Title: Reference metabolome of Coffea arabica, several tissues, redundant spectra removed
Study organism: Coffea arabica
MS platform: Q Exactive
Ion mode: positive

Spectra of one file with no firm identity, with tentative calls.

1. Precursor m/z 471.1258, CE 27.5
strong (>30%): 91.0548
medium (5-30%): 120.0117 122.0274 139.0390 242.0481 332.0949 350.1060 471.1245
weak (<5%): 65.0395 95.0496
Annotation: Small ions: 139.0390 C7H7O3+, 91.0548 C7H7+. Commonly read as 91.0548 (benzyl or tropylium), though other structures fit. Candidate ion formulas, none certain: C20H27N2O7S2+ 0.16. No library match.

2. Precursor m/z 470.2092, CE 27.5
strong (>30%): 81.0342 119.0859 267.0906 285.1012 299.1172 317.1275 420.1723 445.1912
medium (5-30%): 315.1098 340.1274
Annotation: Small ions: 119.0859 C9H11+. No confident formula. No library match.

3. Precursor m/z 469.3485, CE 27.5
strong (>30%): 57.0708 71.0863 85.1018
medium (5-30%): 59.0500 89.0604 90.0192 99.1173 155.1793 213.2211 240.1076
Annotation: Small ions: 155.1793 C11H23+, 99.1173 C7H15+, 89.0604 C4H9O2+, 85.1018 C6H13+. No confident formula. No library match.
